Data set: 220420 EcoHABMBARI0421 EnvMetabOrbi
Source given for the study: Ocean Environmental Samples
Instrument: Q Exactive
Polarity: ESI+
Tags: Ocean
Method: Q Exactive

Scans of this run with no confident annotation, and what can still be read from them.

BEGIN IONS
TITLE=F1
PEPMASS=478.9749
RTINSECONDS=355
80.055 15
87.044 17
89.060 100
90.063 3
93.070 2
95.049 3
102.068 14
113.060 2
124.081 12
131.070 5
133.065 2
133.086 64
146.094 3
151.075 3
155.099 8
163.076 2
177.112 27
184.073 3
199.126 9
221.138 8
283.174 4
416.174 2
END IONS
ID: Small ions: 133.086 C6H13O3+, 89.060 C4H9O2+, 87.044 C4H7O2+.

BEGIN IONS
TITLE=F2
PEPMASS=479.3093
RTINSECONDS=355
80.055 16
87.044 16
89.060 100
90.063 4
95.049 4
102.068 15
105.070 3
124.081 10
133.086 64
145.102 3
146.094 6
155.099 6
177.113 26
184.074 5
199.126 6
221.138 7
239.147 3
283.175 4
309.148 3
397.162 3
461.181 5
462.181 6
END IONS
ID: Small ions: 133.086 C6H13O3+, 89.060 C4H9O2+, 87.044 C4H7O2+.

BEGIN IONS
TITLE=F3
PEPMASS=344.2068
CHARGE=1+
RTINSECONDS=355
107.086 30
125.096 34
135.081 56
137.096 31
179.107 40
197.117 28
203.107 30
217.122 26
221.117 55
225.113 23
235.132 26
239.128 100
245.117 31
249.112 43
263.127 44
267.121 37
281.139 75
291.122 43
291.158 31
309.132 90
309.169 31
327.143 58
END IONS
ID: C17H30NO6+; most likely C17H26O6 as [M+NH4]+. No structure assigned.
Fragment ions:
281.139: C15H21O5+
249.112: C14H17O4+
245.117: C15H17O3+
239.128: C13H19O4+
235.132: C14H19O3+
225.113: C12H17O4+
217.122: C14H17O2+
197.117: C11H17O3+
179.107: C11H15O2+
137.096: C9H13O+
135.081: C9H11O+
125.096: C8H13O+
107.086: C8H11+

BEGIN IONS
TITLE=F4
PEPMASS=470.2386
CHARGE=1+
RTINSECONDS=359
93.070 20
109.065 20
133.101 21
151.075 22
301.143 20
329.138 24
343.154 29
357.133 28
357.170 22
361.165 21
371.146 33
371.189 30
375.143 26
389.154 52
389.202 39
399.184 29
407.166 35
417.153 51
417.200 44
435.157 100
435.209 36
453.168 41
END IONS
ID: Composition C23H36NO9+; not identified further.

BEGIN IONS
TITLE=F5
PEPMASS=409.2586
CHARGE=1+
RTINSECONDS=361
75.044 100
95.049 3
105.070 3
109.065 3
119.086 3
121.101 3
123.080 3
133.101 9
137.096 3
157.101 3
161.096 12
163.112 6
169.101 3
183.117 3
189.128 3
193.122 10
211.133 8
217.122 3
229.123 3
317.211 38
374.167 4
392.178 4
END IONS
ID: Best ion formula, uncertain: C23H37O6+.
Fragment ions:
317.211: C20H29O3+
211.133: C12H19O3+
193.122: C12H17O2+
163.112: C11H15O+
161.096: C11H13O+
133.101: C10H13+
75.044: C3H7O2+

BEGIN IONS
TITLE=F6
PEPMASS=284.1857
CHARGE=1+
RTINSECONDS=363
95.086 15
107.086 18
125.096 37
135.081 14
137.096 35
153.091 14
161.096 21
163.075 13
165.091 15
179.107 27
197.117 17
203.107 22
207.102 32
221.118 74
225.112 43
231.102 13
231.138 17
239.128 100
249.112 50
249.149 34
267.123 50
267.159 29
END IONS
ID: C15H26NO4+; most likely C15H22O4 as [M+NH4]+. No structure assigned.
Fragment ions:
267.159: C15H23O4+
249.149: C15H21O3+
239.128: C13H19O4+
231.138: C15H19O2+
225.112: C12H17O4+
221.118: C13H17O3+
207.102: C12H15O3+
203.107: C13H15O2+
197.117: C11H17O3+
179.107: C11H15O2+
165.091: C10H13O2+
153.091: C9H13O2+
137.096: C9H13O+
135.081: C9H11O+
125.096: C8H13O+
107.086: C8H11+
95.086: C7H11+

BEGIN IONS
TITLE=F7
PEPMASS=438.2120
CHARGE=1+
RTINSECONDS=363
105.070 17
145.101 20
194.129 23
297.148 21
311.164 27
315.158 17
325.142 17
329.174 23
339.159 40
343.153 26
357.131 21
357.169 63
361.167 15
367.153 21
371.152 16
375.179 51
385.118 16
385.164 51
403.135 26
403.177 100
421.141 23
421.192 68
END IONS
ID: C22H32NO8+; most likely C22H28O8 as [M+NH4]+. No structure assigned.

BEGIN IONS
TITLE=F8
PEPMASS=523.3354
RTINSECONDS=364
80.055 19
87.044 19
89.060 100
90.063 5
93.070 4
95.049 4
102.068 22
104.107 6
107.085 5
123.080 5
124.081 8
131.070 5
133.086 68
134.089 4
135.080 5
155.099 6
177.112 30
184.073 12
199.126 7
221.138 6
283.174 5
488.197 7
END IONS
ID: Candidate ion formulas, none certain: C26H48N2NaO7+ (73% of fragment height). Small ions: 133.086 C6H13O3+, 104.107 C5H14NO+, 89.060 C4H9O2+, 87.044 C4H7O2+.

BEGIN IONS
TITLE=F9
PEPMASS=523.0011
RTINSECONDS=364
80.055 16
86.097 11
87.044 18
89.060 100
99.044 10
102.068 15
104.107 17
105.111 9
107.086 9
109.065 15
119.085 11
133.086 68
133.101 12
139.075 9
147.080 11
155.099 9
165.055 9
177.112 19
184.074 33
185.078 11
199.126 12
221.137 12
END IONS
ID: Small ions: 133.101 C10H13+, 133.086 C6H13O3+, 119.085 C9H11+, 109.065 C7H9O+, 107.086 C8H11+, 104.107 C5H14NO+, 99.044 C5H7O2+, 89.060 C4H9O2+, 87.044 C4H7O2+, 86.097 C5H12N+.

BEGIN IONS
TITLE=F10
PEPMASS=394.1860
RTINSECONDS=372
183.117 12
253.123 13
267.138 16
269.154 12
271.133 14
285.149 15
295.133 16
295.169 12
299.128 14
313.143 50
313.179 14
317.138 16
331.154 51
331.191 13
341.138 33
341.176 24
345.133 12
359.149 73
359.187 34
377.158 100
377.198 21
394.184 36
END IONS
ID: C20H28NO7+; most likely C20H24O7 as [M+NH4]+. No structure assigned.
Fragment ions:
394.184: C20H28NO7+ (precursor)
359.149: C20H23O6+
345.133: C19H21O6+
341.138: C20H21O5+
331.154: C19H23O5+
317.138: C18H21O5+
313.143: C19H21O4+
299.128: C18H19O4+
295.133: C19H19O3+
285.149: C18H21O3+
271.133: C17H19O3+
269.154: C18H21O2+
267.138: C18H19O2+
253.123: C17H17O2+
183.117: C14H15+

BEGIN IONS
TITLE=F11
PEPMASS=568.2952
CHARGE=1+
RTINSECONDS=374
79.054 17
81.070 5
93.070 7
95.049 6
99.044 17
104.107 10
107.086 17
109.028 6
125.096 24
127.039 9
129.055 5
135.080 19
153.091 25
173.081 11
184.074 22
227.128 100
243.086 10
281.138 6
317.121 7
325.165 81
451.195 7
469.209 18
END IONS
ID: Best ion formula, uncertain: C29H46NO8S+. The call may need more than this one scan.
Fragment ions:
451.195: C27H31O4S+
325.165: C17H25O6+
317.121: C18H21O3S+
281.138: C15H21O5+
243.086: C11H15O6+
227.128: C12H19O4+
184.074: C9H12O4+•
173.081: C8H13O4+
153.091: C9H13O2+
135.080: C9H11O+
129.055: C6H9O3+
127.039: C6H7O3+
125.096: C8H13O+
109.028: C6H5O2+
107.086: C8H11+
104.107: C5H14NO+
99.044: C5H7O2+
95.049: C6H7O+
93.070: C7H9+
81.070: C6H9+
79.054: C6H7+

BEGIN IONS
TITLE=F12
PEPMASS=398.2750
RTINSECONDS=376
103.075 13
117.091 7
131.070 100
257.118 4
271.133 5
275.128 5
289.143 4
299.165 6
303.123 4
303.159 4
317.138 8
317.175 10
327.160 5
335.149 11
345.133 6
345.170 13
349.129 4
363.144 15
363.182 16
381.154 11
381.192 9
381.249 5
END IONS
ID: C18H40NO8+; most likely C18H36O8 as [M+NH4]+. No structure assigned.
Possible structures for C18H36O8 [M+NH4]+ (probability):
CC(O)COC(C)COC(C)COC(C)COC(C)COC(C)C(=O)O (in silico) 0.13
CC(O)COC(C)COC(C)COC(C)C(=O)OC(C)COC(C)CO 0.04
none of these 0.83
Fragment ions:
381.249: C18H37O8+
131.070: C6H11O3+
117.091: C6H13O2+
103.075: C5H11O2+

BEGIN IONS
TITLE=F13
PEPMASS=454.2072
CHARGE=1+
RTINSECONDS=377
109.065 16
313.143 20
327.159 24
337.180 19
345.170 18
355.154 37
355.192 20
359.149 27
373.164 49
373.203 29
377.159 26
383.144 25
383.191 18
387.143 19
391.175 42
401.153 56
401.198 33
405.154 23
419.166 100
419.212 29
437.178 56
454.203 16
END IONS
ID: C22H32NO9+; most likely C22H28O9 as [M+NH4]+. No structure assigned.
Fragment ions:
454.203: C22H32NO9+ (precursor)
405.154: C21H25O8+
391.175: C21H27O7+
377.159: C20H25O7+
373.164: C21H25O6+
359.149: C20H23O6+
355.154: C21H23O5+
345.170: C20H25O5+
327.159: C20H23O4+
313.143: C19H21O4+
109.065: C7H9O+

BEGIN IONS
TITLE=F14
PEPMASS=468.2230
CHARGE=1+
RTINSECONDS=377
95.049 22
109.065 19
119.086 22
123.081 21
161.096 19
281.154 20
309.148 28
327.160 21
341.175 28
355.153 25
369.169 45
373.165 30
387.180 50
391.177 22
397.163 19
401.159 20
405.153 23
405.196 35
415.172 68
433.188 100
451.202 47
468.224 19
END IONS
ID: C23H34NO9+; most likely C23H30O9 as [M+NH4]+. No structure assigned.
Fragment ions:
468.224: C23H34NO9+ (precursor)
401.159: C22H25O7+
387.180: C22H27O6+
373.165: C21H25O6+
369.169: C22H25O5+
355.153: C21H23O5+
341.175: C21H25O4+
327.160: C20H23O4+
309.148: C20H21O3+
161.096: C11H13O+
123.081: C8H11O+
119.086: C9H11+
109.065: C7H9O+
95.049: C6H7O+

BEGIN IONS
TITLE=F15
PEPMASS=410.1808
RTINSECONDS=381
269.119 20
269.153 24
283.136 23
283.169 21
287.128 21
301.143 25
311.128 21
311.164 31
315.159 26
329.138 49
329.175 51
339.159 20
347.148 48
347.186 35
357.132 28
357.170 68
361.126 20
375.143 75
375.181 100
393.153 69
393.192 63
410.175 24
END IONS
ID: C20H28NO8+; most likely C20H24O8 as [M+NH4]+. No structure assigned.
Fragment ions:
357.132: C20H21O6+
347.148: C19H23O6+
329.138: C19H21O5+
315.159: C19H23O4+
311.128: C19H19O4+
301.143: C18H21O4+
287.128: C17H19O4+
283.169: C19H23O2+
269.153: C18H21O2+

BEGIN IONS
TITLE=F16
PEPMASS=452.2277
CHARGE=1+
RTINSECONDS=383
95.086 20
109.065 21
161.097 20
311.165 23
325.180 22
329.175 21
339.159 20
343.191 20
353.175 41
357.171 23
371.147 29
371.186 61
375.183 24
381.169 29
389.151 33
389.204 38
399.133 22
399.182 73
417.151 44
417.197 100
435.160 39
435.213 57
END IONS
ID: Composition C23H34NO8+; not identified further.
Fragment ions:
399.182: C23H27O6+
389.204: C18H31NO8+•
381.169: C23H25O5+
371.186: C22H27O5+
357.171: C21H25O5+
353.175: C22H25O4+
343.191: C21H27O4+
339.159: C21H23O4+
329.175: C20H25O4+
325.180: C21H25O3+
311.165: C20H23O3+
161.097: C11H13O+
109.065: C7H9O+
95.086: C7H11+

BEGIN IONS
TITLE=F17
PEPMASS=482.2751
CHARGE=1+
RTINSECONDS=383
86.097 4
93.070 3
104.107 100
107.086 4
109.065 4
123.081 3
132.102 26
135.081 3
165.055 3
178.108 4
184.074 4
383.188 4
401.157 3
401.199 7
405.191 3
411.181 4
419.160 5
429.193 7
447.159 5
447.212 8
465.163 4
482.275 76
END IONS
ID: Best ion formula, uncertain: C25H40NO8+. This scan alone may not settle the call.
Fragment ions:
482.275: C25H40NO8+ (precursor)
178.108: C7H16NO4+
132.102: C6H14NO2+
104.107: C5H14NO+
86.097: C5H12N+

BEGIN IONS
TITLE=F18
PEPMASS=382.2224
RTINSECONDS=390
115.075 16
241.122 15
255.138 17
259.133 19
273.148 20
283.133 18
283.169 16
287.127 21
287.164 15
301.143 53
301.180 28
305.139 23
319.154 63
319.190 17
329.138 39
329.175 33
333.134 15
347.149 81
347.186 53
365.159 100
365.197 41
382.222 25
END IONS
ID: C20H32NO6+; most likely C20H28O6 as [M+NH4]+. No structure assigned.
Fragment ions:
382.222: C20H32NO6+ (precursor)
365.197: C20H29O6+
347.186: C20H27O5+
329.175: C20H25O4+
319.190: C19H27O4+
319.154: C18H23O5+
305.139: C17H21O5+
301.180: C19H25O3+
301.143: C18H21O4+
287.164: C18H23O3+
287.127: C17H19O4+
283.169: C19H23O2+
283.133: C18H19O3+
273.148: C17H21O3+
255.138: C17H19O2+
115.075: C6H11O2+

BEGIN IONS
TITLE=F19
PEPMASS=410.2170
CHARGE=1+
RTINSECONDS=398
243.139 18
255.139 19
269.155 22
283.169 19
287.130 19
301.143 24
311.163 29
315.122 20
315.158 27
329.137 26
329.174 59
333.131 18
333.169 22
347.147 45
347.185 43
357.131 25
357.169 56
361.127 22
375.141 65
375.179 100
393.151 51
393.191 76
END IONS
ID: Precursor loses NH3 to 393.191, H2O + NH3 to 375.179.

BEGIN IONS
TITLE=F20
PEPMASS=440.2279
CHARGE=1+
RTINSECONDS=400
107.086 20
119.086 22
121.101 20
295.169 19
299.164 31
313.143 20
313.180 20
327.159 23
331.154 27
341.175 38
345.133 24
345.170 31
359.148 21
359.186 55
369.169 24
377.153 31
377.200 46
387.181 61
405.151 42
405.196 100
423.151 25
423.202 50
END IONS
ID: C22H34NO8+; most likely C22H30O8 as [M+NH4]+. No structure assigned.
Fragment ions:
423.202: C22H31O8+
387.181: C22H27O6+
369.169: C22H25O5+
359.186: C21H27O5+
345.170: C20H25O5+
345.133: C19H21O6+
341.175: C21H25O4+
331.154: C19H23O5+
327.159: C20H23O4+
313.180: C20H25O3+
313.143: C19H21O4+
299.164: C19H23O3+
295.169: C20H23O2+
121.101: C9H13+
119.086: C9H11+
107.086: C8H11+

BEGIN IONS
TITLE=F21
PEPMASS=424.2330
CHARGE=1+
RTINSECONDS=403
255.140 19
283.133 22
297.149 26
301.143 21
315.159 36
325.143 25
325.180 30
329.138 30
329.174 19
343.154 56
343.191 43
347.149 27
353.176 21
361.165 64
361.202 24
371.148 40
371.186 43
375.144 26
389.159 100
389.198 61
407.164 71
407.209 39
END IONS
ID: C22H34NO7+; most likely C22H30O7 as [M+NH4]+. No structure assigned.
Fragment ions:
389.198: C22H29O6+
371.186: C22H27O5+
361.202: C21H29O5+
361.165: C20H25O6+
353.176: C22H25O4+
347.149: C19H23O6+
343.191: C21H27O4+
343.154: C20H23O5+
329.138: C19H21O5+
325.180: C21H25O3+
325.143: C20H21O4+
315.159: C19H23O4+
297.149: C19H21O3+

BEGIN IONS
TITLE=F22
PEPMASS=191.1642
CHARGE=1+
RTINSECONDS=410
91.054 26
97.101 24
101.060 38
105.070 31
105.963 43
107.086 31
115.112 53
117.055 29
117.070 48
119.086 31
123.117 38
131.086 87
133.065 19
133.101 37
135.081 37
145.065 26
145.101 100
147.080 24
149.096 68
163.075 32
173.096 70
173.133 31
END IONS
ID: C10H23O3+; most likely C10H22O3 as [M+H]+. No structure assigned. Some main peaks are unassigned, so the spectrum may be mixed.
